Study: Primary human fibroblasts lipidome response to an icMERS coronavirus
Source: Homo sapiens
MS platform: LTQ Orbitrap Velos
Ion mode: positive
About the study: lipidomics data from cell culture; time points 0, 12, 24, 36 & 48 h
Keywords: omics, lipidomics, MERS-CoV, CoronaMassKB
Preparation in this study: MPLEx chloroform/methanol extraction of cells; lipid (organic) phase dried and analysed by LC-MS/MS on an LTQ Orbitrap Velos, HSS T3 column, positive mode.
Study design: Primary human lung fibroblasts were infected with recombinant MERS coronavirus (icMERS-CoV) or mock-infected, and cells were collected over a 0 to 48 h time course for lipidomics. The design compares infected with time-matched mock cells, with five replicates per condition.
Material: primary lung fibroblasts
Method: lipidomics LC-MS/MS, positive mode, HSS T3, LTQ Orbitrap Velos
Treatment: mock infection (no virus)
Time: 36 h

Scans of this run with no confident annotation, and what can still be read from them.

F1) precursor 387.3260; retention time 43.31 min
(95.0484,519) <C6H7O+> / (97.0808,963) / (105.0521,1587) / (111.1455,524) / (123.0571,569) / (137.1554,535) / (267.2676,10000) <C18H35O+> / (369.4015,653)
Result: Ion formula C26H43O2+; adduct and structure open. This scan alone may not settle the call. Estimated probability 0.97.
Possible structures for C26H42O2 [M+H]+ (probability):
2-phenylethenyl octadecanoate, CCCCCCCCCCCCCCCCCC(=O)OC=Cc1ccccc1 (0.35)
1-Phenyl-1,3-eicosanedione, CCCCCCCCCCCCCCCCCC(=O)CC(=O)c1ccccc1 (0.12)
(4-ethenylphenyl) octadecanoate, C=Cc1ccc(OC(=O)CCCCCCCCCCCCCCCCC)cc1 (0.06)
not listed (0.47)

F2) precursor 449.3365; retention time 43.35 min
(87.0594,449) / (99.1275,776) / (123.0961,455) / (141.1262,2590) / (142.1467,2286) / (143.1325,911) / (150.0723,439) / (165.1479,883) / (182.9925,775) / (289.2189,1116) /
(290.2107,2039) <C18H28NO2+> / (291.2263,2328) / (307.0308,993) / (308.2104,4426) <C17H28N2O3+•> / (309.2545,5566) <C18H33N2O2+> / (329.3210,6333) <C24H41+> / (349.0455,445) / (376.2970,427) / (383.6768,620) / (389.3765,661) /
(391.4384,1956) / (393.2745,889) <C22H37N2O4+> / (403.6526,451) / (413.4919,775) / (431.5155,10000) / (433.3890,721) / (440.5267,672)
Result: Tentative composition C26H45N2O4+. This scan alone may not settle the call. Estimated probability 0.57.

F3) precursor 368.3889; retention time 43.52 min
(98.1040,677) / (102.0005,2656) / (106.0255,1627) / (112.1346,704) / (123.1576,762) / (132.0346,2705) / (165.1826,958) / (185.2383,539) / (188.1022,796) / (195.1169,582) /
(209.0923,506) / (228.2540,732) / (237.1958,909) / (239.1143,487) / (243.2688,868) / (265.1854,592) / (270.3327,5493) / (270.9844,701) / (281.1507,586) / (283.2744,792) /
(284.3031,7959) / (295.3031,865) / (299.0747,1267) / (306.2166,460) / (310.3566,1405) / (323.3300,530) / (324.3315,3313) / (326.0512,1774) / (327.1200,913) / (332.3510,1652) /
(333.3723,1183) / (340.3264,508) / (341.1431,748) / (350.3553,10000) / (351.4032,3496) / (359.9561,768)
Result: Tentative composition C24H50NO+. Much of the strong signal is not assigned to this ion.

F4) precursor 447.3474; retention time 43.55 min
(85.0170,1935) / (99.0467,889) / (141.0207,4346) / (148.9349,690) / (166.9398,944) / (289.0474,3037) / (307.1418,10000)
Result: Tentative composition C28H47O4+. This scan alone may not settle the call. Much of the strong signal is not assigned to this ion.

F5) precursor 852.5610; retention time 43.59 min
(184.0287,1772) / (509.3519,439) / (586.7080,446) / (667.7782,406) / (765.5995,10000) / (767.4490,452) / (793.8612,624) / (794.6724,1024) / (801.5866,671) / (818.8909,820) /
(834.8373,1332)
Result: Tentative composition C43H83NO13P+. Another ion of the same compound would help confirm this.

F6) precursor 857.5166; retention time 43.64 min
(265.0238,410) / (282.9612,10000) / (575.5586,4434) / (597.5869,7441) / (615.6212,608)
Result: Ion formula C43H79NaO13P+; adduct and structure open. This scan alone may not settle the call.

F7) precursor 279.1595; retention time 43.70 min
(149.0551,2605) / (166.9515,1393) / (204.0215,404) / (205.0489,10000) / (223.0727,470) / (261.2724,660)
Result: Ion formula C16H23O4+; adduct and structure open. This scan alone may not settle the call. Much of the strong signal is not assigned to this ion.

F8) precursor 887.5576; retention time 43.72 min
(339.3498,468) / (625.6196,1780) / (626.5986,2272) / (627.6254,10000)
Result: Tentative composition C47H82O13P+. The selected precursor is its M+2 isotope peak.

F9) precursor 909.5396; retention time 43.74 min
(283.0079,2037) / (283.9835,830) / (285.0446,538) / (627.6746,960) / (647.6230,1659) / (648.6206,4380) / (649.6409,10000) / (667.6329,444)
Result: Tentative composition C47H81NaO13P+. The selected precursor is its M+2 isotope peak.

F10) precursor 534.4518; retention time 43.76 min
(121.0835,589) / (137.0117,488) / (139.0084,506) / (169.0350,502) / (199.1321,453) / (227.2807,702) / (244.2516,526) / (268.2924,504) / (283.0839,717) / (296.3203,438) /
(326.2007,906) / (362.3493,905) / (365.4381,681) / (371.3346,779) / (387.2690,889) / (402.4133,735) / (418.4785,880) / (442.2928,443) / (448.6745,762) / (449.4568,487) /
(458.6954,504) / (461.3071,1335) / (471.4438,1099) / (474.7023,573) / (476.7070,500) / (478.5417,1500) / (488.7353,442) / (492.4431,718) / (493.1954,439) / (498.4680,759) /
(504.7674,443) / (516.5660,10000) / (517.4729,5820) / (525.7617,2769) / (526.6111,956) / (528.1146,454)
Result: Tentative composition C33H60NO4+. This scan alone may not settle the call. Much of the strong signal is not assigned to this ion.

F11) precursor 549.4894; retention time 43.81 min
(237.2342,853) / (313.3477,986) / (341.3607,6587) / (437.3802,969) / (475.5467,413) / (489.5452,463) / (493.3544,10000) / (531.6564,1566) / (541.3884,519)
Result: Tentative composition C35H65O4+. This scan alone may not settle the call. Much of the strong signal is not assigned to this ion.

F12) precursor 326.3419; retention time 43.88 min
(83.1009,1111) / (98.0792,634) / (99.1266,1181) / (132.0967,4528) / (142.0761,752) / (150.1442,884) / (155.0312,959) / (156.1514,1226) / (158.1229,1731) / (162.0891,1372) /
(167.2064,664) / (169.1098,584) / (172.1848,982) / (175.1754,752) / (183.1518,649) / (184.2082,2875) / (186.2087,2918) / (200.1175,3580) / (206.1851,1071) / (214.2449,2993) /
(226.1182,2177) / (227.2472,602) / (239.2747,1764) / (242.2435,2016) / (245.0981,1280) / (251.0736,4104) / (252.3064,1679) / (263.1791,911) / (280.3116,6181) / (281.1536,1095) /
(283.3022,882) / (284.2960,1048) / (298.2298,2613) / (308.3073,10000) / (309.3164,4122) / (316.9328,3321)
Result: Tentative composition C21H44NO+.

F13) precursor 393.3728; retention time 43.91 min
(95.0853,6274) <C7H11+> / (97.1010,3264) <C7H13+> / (107.0849,1229) <C8H11+> / (109.1012,8115) <C8H13+> / (111.1168,3223) <C8H15+> / (113.0598,4299) <C6H9O2+> / (121.1012,1842) <C9H13+> / (123.0808,1448) <C8H11O+> / (123.1170,8481) <C9H15+> / (135.1171,1299) <C10H15+> /
(137.0963,1973) <C9H13O+> / (137.1328,10000) <C10H17+> / (141.0913,2352) <C8H13O2+> / (147.1180,966) / (149.0234,1486) / (149.1328,1332) <C11H17+> / (150.0268,1790) / (151.1115,1075) <C10H15O+> / (151.1483,4543) <C11H19+> / (155.1070,1033) <C9H15O2+> /
(163.1486,1165) <C12H19+> / (165.1272,2452) <C11H17O+> / (165.1642,2732) <C12H21+> / (179.1434,1858) <C12H19O+> / (179.1799,2507) <C13H23+> / (183.1383,5835) <C11H19O2+> / (193.1590,1796) <C13H21O+> / (193.1936,934) / (197.1547,1654) <C12H21O2+> / (207.1751,2124) <C14H23O+> /
(221.1910,1761) <C15H25O+> / (249.2210,1776) <C17H29O+> / (291.2711,1146) / (357.3497,1415) / (375.3715,4041) / (393.3776,2695) <C26H49O2+ (precursor)>
Result: Tentative composition C26H49O2+. Estimated probability 0.82.

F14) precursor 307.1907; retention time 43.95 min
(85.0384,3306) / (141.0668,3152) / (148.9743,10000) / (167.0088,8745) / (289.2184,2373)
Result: Tentative composition C18H27O4+. This scan alone may not settle the call. Much of the strong signal is not assigned to this ion.

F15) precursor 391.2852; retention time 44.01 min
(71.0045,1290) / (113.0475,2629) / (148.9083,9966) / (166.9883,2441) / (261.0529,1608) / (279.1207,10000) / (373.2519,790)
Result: Tentative composition C24H39O4+. This scan alone may not settle the call. Much of the strong signal is not assigned to this ion.

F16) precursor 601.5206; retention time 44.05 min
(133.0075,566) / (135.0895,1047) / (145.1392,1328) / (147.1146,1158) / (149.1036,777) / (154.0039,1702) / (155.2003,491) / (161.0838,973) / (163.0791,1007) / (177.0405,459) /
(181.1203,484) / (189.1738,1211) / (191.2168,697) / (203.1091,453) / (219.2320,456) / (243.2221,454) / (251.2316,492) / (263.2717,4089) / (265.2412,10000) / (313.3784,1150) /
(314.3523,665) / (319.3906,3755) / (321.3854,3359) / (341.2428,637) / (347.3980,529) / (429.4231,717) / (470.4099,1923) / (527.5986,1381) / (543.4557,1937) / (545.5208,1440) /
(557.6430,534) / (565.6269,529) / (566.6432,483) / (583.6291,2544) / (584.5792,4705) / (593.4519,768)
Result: Tentative composition C39H69O4+. This scan alone may not settle the call. Much of the strong signal is not assigned to this ion.
